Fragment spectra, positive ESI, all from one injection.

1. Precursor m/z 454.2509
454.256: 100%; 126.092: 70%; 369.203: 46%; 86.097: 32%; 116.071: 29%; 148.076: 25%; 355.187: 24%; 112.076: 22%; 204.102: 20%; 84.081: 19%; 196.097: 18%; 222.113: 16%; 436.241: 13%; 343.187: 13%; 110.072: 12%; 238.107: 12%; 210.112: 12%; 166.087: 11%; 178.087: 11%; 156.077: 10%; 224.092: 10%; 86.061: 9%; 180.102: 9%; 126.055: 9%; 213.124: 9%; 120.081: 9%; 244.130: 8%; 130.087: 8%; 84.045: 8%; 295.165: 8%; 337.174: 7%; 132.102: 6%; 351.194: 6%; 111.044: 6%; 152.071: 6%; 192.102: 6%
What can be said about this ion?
Mass differences fit H2O to 436.241. Low-mass fragments fit 152.071 C8H10NO2+, 132.102 C6H14NO2+, 130.087 C6H12NO2+, 126.092 C7H12NO+, 126.055 C6H8NO2+, 120.081 C8H10N+, 116.071 C5H10NO2+, 112.076 C6H10NO+, 111.044 C6H7O2+, 86.097 C5H12N+, 86.061 C4H8NO+, 84.081 C5H10N+, 84.045 C4H6NO+. Often a marker: 86.097 (leucine or isoleucine immonium), 84.081 (lysine or pipecolate immonium); isomers are possible. Retention time: 203 s.

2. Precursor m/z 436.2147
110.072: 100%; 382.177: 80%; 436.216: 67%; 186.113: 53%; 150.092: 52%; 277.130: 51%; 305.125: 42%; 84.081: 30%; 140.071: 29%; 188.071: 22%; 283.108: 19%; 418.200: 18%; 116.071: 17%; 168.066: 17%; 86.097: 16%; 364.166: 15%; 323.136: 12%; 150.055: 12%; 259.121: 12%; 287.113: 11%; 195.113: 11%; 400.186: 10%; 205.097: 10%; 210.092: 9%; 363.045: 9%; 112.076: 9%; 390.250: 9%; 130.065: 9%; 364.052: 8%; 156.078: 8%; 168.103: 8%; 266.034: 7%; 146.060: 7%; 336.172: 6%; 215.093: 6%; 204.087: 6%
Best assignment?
Low-mass fragments fit 130.065 C9H8N+, 116.071 C5H10NO2+, 112.076 C6H10NO+, 86.097 C5H12N+, 84.081 C5H10N+. Often a marker: 86.097 (leucine or isoleucine immonium), 84.081 (lysine or pipecolate immonium); isomers are possible. Retention time: 203 s.

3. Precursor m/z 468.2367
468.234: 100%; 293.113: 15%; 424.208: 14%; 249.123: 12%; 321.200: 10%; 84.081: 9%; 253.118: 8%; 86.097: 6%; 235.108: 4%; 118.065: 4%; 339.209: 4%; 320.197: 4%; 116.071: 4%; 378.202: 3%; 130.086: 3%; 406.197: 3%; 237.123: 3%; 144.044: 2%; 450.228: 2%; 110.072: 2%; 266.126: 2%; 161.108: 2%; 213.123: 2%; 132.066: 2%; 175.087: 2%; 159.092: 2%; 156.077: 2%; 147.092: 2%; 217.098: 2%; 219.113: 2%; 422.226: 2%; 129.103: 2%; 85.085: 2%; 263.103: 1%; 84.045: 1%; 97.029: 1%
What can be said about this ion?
Mass differences fit H2O to 450.228. Low-mass fragments fit 161.108 C10H13N2+, 159.092 C10H11N2+, 156.077 C6H10N3O2+, 147.092 C9H11N2+, 132.066 C5H10NO3+, 129.103 C6H13N2O+, 118.065 C8H8N+, 116.071 C5H10NO2+, 97.029 C5H5O2+, 86.097 C5H12N+, 84.081 C5H10N+, 84.045 C4H6NO+. Often a marker: 86.097 (leucine or isoleucine immonium), 84.081 (lysine or pipecolate immonium); isomers are possible. Retention time: 205 s.

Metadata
Organism: Mus musculus
Instrument: Q Exactive
Preparation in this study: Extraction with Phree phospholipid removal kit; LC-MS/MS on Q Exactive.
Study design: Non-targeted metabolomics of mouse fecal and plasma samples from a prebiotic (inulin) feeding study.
Extract: Phree phospholipid removal kit
Treatment: inulin prebiotic
Material: feces
Study: Plasma and Fecal Samples
Tags: metabolomics, plasma
